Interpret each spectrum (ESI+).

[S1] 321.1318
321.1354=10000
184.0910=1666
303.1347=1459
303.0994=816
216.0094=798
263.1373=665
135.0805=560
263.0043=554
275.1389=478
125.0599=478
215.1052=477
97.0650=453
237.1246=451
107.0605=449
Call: Small ions: 125.0599 C7H9O2+, 107.0605 C6H7N2+, 97.0650 C6H9O+. No confident formula. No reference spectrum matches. Retention time: 2.9 min.

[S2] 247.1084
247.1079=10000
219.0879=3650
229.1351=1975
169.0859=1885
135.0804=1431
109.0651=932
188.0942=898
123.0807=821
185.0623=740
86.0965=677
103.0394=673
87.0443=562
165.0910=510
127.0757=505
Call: Ion formula probably C13H15N2O3+. (p = 0.79). Retention time: 3.0 min.
Annotated peaks: 247.1079: C13H15N2O3+ precursor | 219.0879: C12H13NO3+• | 188.0942: C11H12N2O+• | 169.0859: C9H13O3+ (C4H2N2 lost) | 165.0910: C10H13O2+ (C3H2N2O lost) | 135.0804: C9H11O+ | 127.0757: C7H11O2+ | 123.0807: C8H11O+ | 109.0651: C7H9O+ | 103.0394: C4H7O3+ | 87.0443: C4H7O2+

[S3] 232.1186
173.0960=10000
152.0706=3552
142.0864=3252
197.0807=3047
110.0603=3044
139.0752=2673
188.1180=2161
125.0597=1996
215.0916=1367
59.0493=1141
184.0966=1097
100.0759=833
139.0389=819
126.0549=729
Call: Ion formula probably C10H18NO5+. (p = 0.78). Retention time: 3.1 min.
Annotated peaks: 215.0916: C10H15O5+ (NH3 lost) | 197.0807: C10H13O4+ (H2O + NH3 lost) | 184.0966: C9H14NO3+ (CH4O2 lost) | 152.0706: C8H10NO2+ (C2H8O3 lost) | 142.0864: C7H12NO2+ (C3H6O3 lost) | 139.0752: C8H11O2+ (C2H7NO3 lost) | 139.0389: C7H7O3+ (C3H11NO2 lost) | 126.0549: C6H8NO2+ | 125.0597: C7H9O2+ | 110.0603: C6H8NO+ | 100.0759: C5H10NO+ | 59.0493: C3H7O+

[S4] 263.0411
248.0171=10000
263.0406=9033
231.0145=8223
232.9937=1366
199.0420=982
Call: Likely formula C10H14O4S2 ([M+H]+, ion C10H15O4S2+). (p = 0.75). Retention time: 3.5 min.
Annotated peaks: 263.0406: C10H15O4S2+ precursor | 248.0171: C9H12O4S2+• | 232.9937: C8H9O4S2+ (C2H6 lost) | 231.0145: C9H11O3S2+ (CH4O lost) | 199.0420: C9H11O3S+ (CH4OS lost)

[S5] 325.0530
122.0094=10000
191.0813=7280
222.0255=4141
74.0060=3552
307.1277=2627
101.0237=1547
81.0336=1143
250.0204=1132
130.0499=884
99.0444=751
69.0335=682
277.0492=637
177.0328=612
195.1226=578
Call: Precursor loses C2H5NO2 to 250.0204. Small ions: 130.0499 C5H8NO3+, 101.0237 C4H5O3+, 99.0444 C5H7O2+, 81.0336 C5H5O+. Formula candidates: C10H17N2O6S2+, score 0.23. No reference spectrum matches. Retention time: 3.2 min.

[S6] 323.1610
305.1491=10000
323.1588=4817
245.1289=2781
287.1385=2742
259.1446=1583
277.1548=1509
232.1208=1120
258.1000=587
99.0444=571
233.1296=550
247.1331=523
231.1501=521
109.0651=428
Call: Ion formula probably C16H23N2O5+. A better scan would help confirm this. (p = 0.85). Retention time: 3.7 min.
Annotated peaks: 323.1588: C16H23N2O5+ precursor | 305.1491: C16H21N2O4+ (H2O lost) | 287.1385: C16H19N2O3+ (2 H2O lost) | 277.1548: C15H21N2O3+ (CH2O2 lost) | 259.1446: C15H19N2O2+ (CH2O2 + H2O lost) | 245.1289: C14H17N2O2+ (C2H6O3 lost) | 233.1296: C13H17N2O2+ (C3H6O3 lost) | 232.1208: C13H16N2O2+• | 231.1501: C14H19N2O+ (C2H4O4 lost) | 109.0651: C7H9O+ | 99.0444: C5H7O2+

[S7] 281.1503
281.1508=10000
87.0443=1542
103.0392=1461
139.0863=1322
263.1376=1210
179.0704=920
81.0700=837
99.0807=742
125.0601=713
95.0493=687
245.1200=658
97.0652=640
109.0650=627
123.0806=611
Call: Formula candidates: C14H21N2O4+, score 0.87. The first would be C14H20N2O4 as [M+H]+. Assuming C14H21N2O4+: fragments: 179.0704 C10H11O3+, 139.0863 C7H11N2O+, 125.0601 C7H9O2+, 123.0806 C8H11O+, 109.0650 C7H9O+, 103.0392 C4H7O3+, 99.0807 C6H11O+, 97.0652 C6H9O+, 95.0493 C6H7O+, 87.0443 C4H7O2+, 81.0700 C6H9+. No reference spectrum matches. Retention time: 3.4 min.

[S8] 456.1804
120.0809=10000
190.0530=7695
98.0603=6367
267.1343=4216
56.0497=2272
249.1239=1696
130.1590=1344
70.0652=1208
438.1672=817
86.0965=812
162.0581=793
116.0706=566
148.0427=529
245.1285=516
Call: Likely formula C20H29N3O7S ([M+H]+, ion C20H30N3O7S+). (p = 0.83). Retention time: 3.3 min.
Possible structures for C20H29N3O7S [M+H]+ (probability): CSCC(NC(=O)C(C)O)C(=O)NC(C(=O)NC(Cc1ccccc1)C(=O)O)C(C)O (in silico) (0.10) | CC(O)C(=O)NC(C)C(=O)NC(Cc1ccccc1)C(=O)NC(CCS(C)=O)C(=O)O (in silico) (0.09) | other (0.81)
Annotated peaks: 438.1672: C20H28N3O6S+ (H2O lost) | 267.1343: C13H19N2O4+ | 249.1239: C13H17N2O3+ | 245.1285: C14H17N2O2+ | 190.0530: C7H12NO3S+ | 162.0581: C6H12NO2S+ | 148.0427: C5H10NO2S+ | 130.1590: C8H20N+ | 120.0809: C8H10N+ | 116.0706: C5H10NO2+ | 98.0603: C5H8NO+ | 86.0965: C5H12N+ | 70.0652: C4H8N+ | 56.0497: C3H6N+

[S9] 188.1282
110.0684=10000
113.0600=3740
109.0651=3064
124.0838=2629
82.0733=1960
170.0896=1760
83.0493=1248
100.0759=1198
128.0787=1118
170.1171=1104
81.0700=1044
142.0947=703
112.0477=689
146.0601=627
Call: Likely formula C9H14O3 ([M+NH4]+, ion C9H18NO3+). Much of the strong signal is not assigned to this ion. Retention time: 3.3 min.

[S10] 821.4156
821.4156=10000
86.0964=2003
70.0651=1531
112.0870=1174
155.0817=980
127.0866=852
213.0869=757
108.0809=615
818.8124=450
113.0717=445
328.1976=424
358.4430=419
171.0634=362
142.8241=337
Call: Small ions: 113.0717 C5H9N2O+, 108.0809 C7H10N+, 86.0964 C5H12N+, 70.0651 C4H8N+. Possible markers: 86.0964 (leucine or isoleucine immonium), 70.0651 (proline immonium). No confident formula. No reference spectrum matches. Retention time: 3.3 min.

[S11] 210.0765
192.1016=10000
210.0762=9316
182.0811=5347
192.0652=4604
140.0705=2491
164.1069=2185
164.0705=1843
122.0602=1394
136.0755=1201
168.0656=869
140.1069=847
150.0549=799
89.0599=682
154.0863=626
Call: The ion is C10H12NO4+. (p = 0.99). Retention time: 2.8 min.
Annotated peaks: 210.0762: C10H12NO4+ precursor | 192.0652: C10H10NO3+ (H2O lost) | 182.0811: C9H12NO3+ (CO lost) | 168.0656: C8H10NO3+ (C2H2O lost) | 164.0705: C9H10NO2+ (CH2O2 lost) | 154.0863: C8H12NO2+ (C2O2 lost) | 150.0549: C8H8NO2+ (C2H4O2 lost) | 140.0705: C7H10NO2+ (C3H2O2 lost) | 136.0755: C8H10NO+ (C2H2O3 lost) | 122.0602: C7H8NO+ (C3H4O3 lost) | 89.0599: C4H9O2+

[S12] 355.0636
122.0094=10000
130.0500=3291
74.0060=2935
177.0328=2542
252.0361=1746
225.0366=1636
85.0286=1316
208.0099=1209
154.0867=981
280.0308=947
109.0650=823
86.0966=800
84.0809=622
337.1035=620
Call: Small ions: 154.0867 C8H12NO2+, 130.0500 C5H8NO3+, 109.0650 C7H9O+, 86.0966 C5H12N+, 85.0286 C4H5O2+, 84.0809 C5H10N+. Formula candidates: C11H19N2O7S2+, score 0.45. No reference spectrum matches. Retention time: 3.1 min.

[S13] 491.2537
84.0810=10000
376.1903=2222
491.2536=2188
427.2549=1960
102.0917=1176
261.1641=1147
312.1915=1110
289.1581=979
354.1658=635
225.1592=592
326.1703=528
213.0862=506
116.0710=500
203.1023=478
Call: Small ions: 116.0710 C5H10NO2+, 102.0917 C5H12NO+, 84.0810 C5H10N+. Possible markers: 84.0810 (lysine or pipecolate immonium). No confident formula. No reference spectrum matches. Retention time: 2.8 min.

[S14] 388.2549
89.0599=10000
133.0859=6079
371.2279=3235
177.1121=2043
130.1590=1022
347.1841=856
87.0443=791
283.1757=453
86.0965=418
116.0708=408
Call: [M+NH4]+ of C16H34O9, probably Octaethylene glycol, OCCOCCOCCOCCOCCOCCOCCOCCO. (p = 0.88). Retention time: 3.3 min.
Possible structures for C16H34O9 [M+NH4]+ (probability): Octaethylene glycol, OCCOCCOCCOCCOCCOCCOCCOCCO (0.88) | other (0.12)
Annotated peaks: 371.2279: C16H35O9+ (NH3 lost) | 283.1757: C12H27O7+ (*OCCOCCOCCOCCOCCOCCO) | 177.1121: C8H17O4+ (*CCOCCOCCOCCO) | 133.0859: C6H13O3+ (*CCOCCOCCO) | 89.0599: C4H9O2+ (*CCOCCO) | 87.0443: C4H7O2+

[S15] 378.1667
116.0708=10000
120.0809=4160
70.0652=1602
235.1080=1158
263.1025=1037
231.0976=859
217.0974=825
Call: [M+H]+ of C18H23N3O6; a weak lead is Phe-Asp-Pro, NC(Cc1ccccc1)C(=O)NC(CC(=O)O)C(=O)N1CCCC1C(=O)O or something close to it. (p = 0.52). Retention time: 2.9 min.
Possible structures for C18H23N3O6 [M+H]+ (probability): Asp-Phe-Pro, NC(CC(=O)O)C(=O)NC(Cc1ccccc1)C(=O)N1CCCC1C(=O)O (0.30) | Phe-Asp-Pro, NC(Cc1ccccc1)C(=O)NC(CC(=O)O)C(=O)N1CCCC1C(=O)O (0.13) | other (0.57)
Annotated peaks: 263.1025: C13H15N2O4+ | 235.1080: C12H15N2O3+ | 231.0976: C9H15N2O5+ | 217.0974: C12H13N2O2+ | 120.0809: C8H10N+ | 116.0708: C5H10NO2+ | 70.0652: C4H8N+

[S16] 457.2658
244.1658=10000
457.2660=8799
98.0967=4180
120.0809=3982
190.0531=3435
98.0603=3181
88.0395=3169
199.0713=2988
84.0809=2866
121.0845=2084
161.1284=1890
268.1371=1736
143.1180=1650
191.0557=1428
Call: Likely formula C21H36N4O7 ([M+H]+, ion C21H37N4O7+). A better scan would help confirm this. (p = 0.87). Retention time: 3.3 min.
Annotated peaks: 457.2660: C21H37N4O7+ precursor | 244.1658: C11H22N3O3+ | 199.0713: C8H11N2O4+ | 161.1284: C7H17N2O2+ | 143.1180: C7H15N2O+ | 120.0809: C8H10N+ | 98.0967: C6H12N+ | 98.0603: C5H8NO+ | 88.0395: C3H6NO2+ | 84.0809: C5H10N+

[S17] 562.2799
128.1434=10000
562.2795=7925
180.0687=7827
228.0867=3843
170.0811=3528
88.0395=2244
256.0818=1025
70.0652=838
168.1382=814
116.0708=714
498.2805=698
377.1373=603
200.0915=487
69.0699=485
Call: Small ions: 128.1434 C8H18N+, 116.0708 C5H10NO2+, 88.0395 C3H6NO2+, 70.0652 C4H8N+. No confident formula. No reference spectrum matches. Retention time: 3.5 min.

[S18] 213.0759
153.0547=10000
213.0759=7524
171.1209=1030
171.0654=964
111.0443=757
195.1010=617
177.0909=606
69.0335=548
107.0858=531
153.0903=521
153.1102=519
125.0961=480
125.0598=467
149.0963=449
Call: Likely formula C10H12O5 ([M+H]+, ion C10H13O5+). (p = 0.73). Retention time: 3.4 min.
Annotated peaks: 213.0759: C10H13O5+ precursor | 171.0654: C8H11O4+ (C2H2O lost) | 153.0547: C8H9O3+ (C2H4O2 lost) | 125.0961: C8H13O+ (C2O4 lost) | 125.0598: C7H9O2+ (C3H4O3 lost) | 111.0443: C6H7O2+ | 107.0858: C8H11+ | 69.0335: C4H5O+

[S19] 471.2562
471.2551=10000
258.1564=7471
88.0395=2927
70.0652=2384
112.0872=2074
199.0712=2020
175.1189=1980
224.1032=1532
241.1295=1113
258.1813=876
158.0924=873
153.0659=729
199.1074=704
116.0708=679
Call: Ion formula probably C20H35N6O7+. This ion alone may not settle the call. (p = 0.58). Retention time: 3.3 min.
Annotated peaks: 471.2551: C20H35N6O7+ precursor | 258.1813: C12H24N3O3+ | 258.1564: C10H20N5O3+ | 224.1032: C10H14N3O3+ | 199.1074: C9H15N2O3+ | 199.0712: C8H11N2O4+ | 175.1189: C6H15N4O2+ | 158.0924: C6H12N3O2+ | 153.0659: C7H9N2O2+ | 116.0708: C5H10NO2+ | 112.0872: C5H10N3+ | 88.0395: C3H6NO2+ | 70.0652: C4H8N+

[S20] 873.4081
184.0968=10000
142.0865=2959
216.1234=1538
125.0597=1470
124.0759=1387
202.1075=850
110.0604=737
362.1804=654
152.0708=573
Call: Small ions: 142.0865 C7H12NO2+, 124.0759 C7H10NO+, 110.0604 C6H8NO+. No confident formula. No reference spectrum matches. Retention time: 3.1 min.

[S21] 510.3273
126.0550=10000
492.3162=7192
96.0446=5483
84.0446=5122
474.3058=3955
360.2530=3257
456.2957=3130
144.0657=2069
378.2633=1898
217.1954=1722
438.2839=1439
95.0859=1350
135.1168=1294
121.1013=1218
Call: Likely formula C24H47NO10 ([M+H]+, ion C24H48NO10+). (p = 0.79). Retention time: 3.6 min.
Annotated peaks: 492.3162: C24H46NO9+ (H2O lost) | 474.3058: C24H44NO8+ (2 H2O lost) | 456.2957: C24H42NO7+ (3 H2O lost) | 438.2839: C24H40NO6+ (H8O4 lost) | 378.2633: C22H36NO4+ | 360.2530: C22H34NO3+ | 217.1954: C16H25+ | 144.0657: C6H10NO3+ | 135.1168: C10H15+ | 126.0550: C6H8NO2+ | 121.1013: C9H13+ | 96.0446: C5H6NO+ | 95.0859: C7H11+ | 84.0446: C4H6NO+

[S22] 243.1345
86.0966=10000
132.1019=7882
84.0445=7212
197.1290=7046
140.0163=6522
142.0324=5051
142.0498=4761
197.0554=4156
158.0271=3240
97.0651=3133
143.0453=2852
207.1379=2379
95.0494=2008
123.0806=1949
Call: Ion formula probably C11H19N2O4+. (p = 0.84). Retention time: 3.4 min.
Possible structures for C11H18N2O4 [M+H]+ (probability): Pyroglutamylleucine, CC(C)CC(NC(=O)C1CCC(=O)N1)C(=O)O (0.10) | PyroglutamylIsoleucine, CCC(C)C(NC(=O)C1CCC(=O)N1)C(=O)O (0.04) | other (0.86)
Annotated peaks: 197.1290: C10H17N2O2+ (CH2O2 lost) | 143.0453: C5H7N2O3+ | 142.0498: C6H8NO3+ | 132.1019: C6H14NO2+ | 123.0806: C8H11O+ | 97.0651: C6H9O+ | 95.0494: C6H7O+ | 86.0966: C5H12N+ | 84.0445: C4H6NO+

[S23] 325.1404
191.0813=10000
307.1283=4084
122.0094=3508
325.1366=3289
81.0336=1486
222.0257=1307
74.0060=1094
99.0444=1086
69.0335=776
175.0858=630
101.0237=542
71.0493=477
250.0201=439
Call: [M+H]+ of C15H20N2O6, probably Quinoxalinedione + 2Methyl +, Cc1cc2[nH]c(=O)c(=O)n(CC(O)C(O)C(O)CO)c2cc1C. (p = 0.80). Retention time: 3.3 min.
Possible structures for C15H20N2O6 [M+H]+ (probability): Quinoxalinedione + 2Methyl +, Cc1cc2[nH]c(=O)c(=O)n(CC(O)C(O)C(O)CO)c2cc1C (0.80) | other (0.20)
Annotated peaks: 325.1366: C15H21N2O6+ precursor | 307.1283: C15H19N2O5+ (H2O lost) | 191.0813: C10H11N2O2+ (*n1c(=O)c(=O)[nH]c2cc(C)c(C)cc21) | 175.0858: C10H11N2O+ | 122.0094: C2H4NO5+ | 101.0237: C4H5O3+ | 99.0444: C5H7O2+ | 81.0336: C5H5O+ | 71.0493: C4H7O+ | 69.0335: C4H5O+

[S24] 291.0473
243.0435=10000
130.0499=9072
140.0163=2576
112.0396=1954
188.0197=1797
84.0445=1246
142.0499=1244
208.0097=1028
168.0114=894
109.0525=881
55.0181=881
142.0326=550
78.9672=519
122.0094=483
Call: Likely formula C10H14N2O4S2 ([M+H]+, ion C10H15N2O4S2+). (p = 0.72). Retention time: 3.6 min.
Annotated peaks: 243.0435: C9H11N2O4S+ (CH4S lost) | 208.0097: C6H10NO3S2+ (C4H5NO lost) | 188.0197: C7H10NOS2+ | 168.0114: C7H6NO2S+ | 142.0499: C6H8NO3+ | 142.0326: C6H8NOS+ | 140.0163: C6H6NOS+ | 130.0499: C5H8NO3+ | 122.0094: C3H8NS2+ | 112.0396: C5H6NO2+ | 84.0445: C4H6NO+ | 78.9672: CH3S2+ | 55.0181: C3H3O+

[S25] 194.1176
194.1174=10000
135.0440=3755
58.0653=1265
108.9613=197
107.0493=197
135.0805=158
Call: [M]+ of C11H16NO2; a weak lead is (4-carboxyphenyl)methyl-trimethylazanium, C[N+](C)(C)Cc1ccc(C(=O)O)cc1 or something close to it. (p = 0.52). Retention time: 3.1 min.
Possible structures for C11H16NO2 [M]+ (probability): (4-carboxyphenyl)methyl-trimethylazanium, C[N+](C)(C)Cc1ccc(C(=O)O)cc1 (0.35) | (3-carboxyphenyl)methyl-trimethylazanium, C[N+](C)(C)Cc1cccc(C(=O)O)c1 (0.06) | other (0.59)
Annotated peaks: 194.1174: C11H16NO2+ precursor | 135.0805: C9H11O+ (C2H5NO lost) | 135.0440: C8H7O2+ (C3H9N lost) | 107.0493: C7H7O+ (C4H9NO lost) | 58.0653: C3H8N+

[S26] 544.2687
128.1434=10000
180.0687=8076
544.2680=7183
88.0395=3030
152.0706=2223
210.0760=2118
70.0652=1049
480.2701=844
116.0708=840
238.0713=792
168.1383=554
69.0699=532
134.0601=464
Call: Small ions: 128.1434 C8H18N+, 116.0708 C5H10NO2+, 88.0395 C3H6NO2+, 70.0652 C4H8N+, 69.0699 C5H9+. Formula candidates: C25H42N3O8S+, score 0.22. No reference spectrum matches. Retention time: 3.7 min.

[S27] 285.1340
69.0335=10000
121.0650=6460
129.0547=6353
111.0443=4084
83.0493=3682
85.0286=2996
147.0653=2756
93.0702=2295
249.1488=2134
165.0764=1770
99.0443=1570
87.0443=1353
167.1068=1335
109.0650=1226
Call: Likely formula C14H20O6 ([M+H]+, ion C14H21O6+). (p = 0.90). Retention time: 3.7 min.
Annotated peaks: 167.1068: C10H15O2+ | 165.0764: C6H13O5+ | 147.0653: C6H11O4+ | 129.0547: C6H9O3+ | 121.0650: C8H9O+ | 111.0443: C6H7O2+ | 109.0650: C7H9O+ | 99.0443: C5H7O2+ | 93.0702: C7H9+ | 87.0443: C4H7O2+ | 85.0286: C4H5O2+ | 83.0493: C5H7O+ | 69.0335: C4H5O+

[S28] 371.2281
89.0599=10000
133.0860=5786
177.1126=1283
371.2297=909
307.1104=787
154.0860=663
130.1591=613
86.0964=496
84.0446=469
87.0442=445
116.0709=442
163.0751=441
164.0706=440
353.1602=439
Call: [M+H]+ of C16H34O9, probably Octaethylene glycol, OCCOCCOCCOCCOCCOCCOCCOCCO. (p = 0.86). Retention time: 3.2 min.
Possible structures for C16H34O9 [M+H]+ (probability): Octaethylene glycol, OCCOCCOCCOCCOCCOCCOCCOCCO (0.86) | other (0.14)
Annotated peaks: 371.2297: C16H35O9+ precursor | 177.1126: C8H17O4+ (*CCOCCOCCOCCO) | 163.0751: C10H11O2+ | 133.0860: C6H13O3+ (*CCOCCOCCO) | 89.0599: C4H9O2+ (*CCOCCO) | 87.0442: C4H7O2+

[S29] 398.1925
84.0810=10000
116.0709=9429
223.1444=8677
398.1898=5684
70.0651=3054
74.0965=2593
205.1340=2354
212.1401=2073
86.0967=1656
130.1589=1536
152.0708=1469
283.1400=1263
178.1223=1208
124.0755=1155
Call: Ion formula probably C18H28N3O7+. (p = 0.65). Retention time: 3.4 min.
Annotated peaks: 398.1898: C18H28N3O7+ precursor | 223.1444: C12H19N2O2+ | 212.1401: C10H18N3O2+ | 205.1340: C12H17N2O+ | 178.1223: C11H16NO+ | 152.0708: C8H10NO2+ | 130.1589: C8H20N+ | 124.0755: C7H10NO+ | 116.0709: C5H10NO2+ | 86.0967: C5H12N+ | 84.0810: C5H10N+ | 74.0965: C4H12N+ | 70.0651: C4H8N+

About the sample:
Organism listed for the study: Cyanobacteria
MS platform: Q Exactive
Preparation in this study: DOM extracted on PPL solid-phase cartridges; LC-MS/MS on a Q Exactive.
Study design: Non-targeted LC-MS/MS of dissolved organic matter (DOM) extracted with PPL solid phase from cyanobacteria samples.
Material: dissolved organic matter PPL extract
Extract: PPL solid phase extraction
Dataset: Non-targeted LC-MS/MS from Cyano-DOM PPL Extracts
